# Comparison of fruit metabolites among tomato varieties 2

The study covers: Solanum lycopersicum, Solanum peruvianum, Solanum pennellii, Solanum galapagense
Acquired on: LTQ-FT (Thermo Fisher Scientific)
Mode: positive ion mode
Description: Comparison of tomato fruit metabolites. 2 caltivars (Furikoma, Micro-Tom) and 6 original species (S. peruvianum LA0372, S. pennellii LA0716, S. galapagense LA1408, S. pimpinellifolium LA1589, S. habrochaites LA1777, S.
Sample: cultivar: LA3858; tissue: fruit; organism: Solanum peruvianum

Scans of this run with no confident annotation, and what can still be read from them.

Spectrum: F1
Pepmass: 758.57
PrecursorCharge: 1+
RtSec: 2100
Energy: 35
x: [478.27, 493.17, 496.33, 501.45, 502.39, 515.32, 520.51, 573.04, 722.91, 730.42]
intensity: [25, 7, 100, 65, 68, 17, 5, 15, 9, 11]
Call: Tentative composition C42H81NO8P+. This scan alone may not settle the call.

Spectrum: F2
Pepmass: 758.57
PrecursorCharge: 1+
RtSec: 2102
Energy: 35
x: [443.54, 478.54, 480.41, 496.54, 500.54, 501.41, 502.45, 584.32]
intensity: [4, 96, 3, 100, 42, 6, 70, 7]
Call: Tentative composition C42H81NO8P+. This scan alone may not settle the call. Estimated probability 0.73.

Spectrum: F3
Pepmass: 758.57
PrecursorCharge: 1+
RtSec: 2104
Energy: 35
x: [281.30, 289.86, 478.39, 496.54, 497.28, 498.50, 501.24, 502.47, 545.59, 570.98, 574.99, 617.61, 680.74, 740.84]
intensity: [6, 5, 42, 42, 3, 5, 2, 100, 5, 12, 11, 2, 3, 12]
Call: Tentative composition C42H81NO8P+. This scan alone may not settle the call. Estimated probability 0.73.

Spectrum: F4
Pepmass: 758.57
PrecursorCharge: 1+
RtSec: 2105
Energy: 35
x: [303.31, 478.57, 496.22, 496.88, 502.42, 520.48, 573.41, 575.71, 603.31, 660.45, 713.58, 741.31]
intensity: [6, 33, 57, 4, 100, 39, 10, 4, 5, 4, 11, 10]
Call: Tentative composition C42H81NO8P+. This scan alone may not settle the call.

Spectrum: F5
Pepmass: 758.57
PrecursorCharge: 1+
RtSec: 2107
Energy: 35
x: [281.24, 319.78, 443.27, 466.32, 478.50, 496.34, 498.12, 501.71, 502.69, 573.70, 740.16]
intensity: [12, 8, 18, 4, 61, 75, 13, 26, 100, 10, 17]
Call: Tentative composition C42H81NO8P+. This scan alone may not settle the call.

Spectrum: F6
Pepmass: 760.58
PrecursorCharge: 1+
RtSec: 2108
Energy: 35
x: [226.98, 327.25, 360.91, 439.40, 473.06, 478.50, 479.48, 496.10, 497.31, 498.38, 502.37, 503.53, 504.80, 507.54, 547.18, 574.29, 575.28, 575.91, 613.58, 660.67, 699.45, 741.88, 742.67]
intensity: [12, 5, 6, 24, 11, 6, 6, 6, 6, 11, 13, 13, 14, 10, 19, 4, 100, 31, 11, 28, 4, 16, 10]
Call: Tentative composition C42H83NO8P+. This scan alone may not settle the call.

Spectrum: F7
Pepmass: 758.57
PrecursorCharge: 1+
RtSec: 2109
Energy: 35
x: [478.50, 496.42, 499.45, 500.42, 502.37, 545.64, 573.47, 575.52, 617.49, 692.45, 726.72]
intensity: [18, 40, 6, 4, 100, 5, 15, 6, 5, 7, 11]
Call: Tentative composition C42H81NO8P+. This scan alone may not settle the call. Estimated probability 0.73.

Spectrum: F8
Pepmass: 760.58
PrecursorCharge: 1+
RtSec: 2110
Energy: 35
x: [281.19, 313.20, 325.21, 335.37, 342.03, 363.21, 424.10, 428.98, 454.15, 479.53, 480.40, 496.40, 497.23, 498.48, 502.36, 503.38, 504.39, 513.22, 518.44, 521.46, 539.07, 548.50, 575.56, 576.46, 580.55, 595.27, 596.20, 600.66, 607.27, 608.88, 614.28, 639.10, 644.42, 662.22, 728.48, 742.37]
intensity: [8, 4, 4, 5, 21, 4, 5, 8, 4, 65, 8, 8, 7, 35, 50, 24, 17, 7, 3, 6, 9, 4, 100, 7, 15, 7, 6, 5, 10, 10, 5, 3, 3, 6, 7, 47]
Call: Tentative composition C42H83NO8P+. This scan alone may not settle the call. Estimated probability 0.83.

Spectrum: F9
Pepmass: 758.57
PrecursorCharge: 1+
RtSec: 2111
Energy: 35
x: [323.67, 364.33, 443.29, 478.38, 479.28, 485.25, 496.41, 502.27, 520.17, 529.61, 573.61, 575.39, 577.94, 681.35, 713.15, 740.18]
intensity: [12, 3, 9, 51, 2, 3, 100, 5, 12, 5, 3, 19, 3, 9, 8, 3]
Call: Ion C42H81NO8P+, likely [M+H]+ of C42H80NO8P; structure open. Estimated probability 0.74.

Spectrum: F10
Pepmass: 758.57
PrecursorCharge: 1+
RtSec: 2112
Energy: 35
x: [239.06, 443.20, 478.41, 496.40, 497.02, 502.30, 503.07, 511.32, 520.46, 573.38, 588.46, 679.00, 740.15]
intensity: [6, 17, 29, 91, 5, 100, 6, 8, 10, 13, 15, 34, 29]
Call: Tentative composition C42H81NO8P+. This scan alone may not settle the call. Estimated probability 0.73.

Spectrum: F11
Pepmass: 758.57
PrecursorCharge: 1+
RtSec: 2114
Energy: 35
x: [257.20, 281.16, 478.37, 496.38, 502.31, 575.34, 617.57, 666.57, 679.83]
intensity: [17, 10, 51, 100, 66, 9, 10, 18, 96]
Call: Tentative composition C42H81NO8P+. Estimated probability 0.65.

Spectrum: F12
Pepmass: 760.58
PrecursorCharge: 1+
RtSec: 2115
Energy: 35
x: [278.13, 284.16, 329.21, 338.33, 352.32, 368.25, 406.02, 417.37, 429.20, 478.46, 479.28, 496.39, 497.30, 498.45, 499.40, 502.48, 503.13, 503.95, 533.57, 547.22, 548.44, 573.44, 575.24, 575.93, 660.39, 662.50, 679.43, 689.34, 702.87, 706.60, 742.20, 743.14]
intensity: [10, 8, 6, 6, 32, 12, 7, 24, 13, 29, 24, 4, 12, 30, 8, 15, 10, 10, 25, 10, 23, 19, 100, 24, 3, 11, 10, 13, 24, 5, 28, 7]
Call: Tentative composition C42H81NO8P+. What was isolated is the M+2 isotope of that ion.

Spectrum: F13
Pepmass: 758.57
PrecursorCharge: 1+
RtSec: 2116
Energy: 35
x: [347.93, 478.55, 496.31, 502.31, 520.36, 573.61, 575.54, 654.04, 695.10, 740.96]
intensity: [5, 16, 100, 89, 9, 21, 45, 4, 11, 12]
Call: Tentative composition C42H81NO8P+. This scan alone may not settle the call. Estimated probability 0.73.

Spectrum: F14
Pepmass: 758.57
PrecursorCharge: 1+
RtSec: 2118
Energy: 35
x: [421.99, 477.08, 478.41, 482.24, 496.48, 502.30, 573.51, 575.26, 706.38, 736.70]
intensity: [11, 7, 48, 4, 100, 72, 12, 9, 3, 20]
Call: Tentative composition C42H81NO8P+. This scan alone may not settle the call. Estimated probability 0.73.

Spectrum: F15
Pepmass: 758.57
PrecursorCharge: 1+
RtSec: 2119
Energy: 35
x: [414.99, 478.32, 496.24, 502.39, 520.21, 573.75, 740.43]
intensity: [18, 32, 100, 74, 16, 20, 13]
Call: Tentative composition C42H81NO8P+. This scan alone may not settle the call.

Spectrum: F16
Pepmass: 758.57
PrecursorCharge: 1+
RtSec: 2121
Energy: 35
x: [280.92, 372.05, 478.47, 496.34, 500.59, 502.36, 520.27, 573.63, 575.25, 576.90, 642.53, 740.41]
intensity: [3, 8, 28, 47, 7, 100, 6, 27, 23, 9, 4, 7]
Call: Tentative composition C42H81NO8P+. This scan alone may not settle the call.
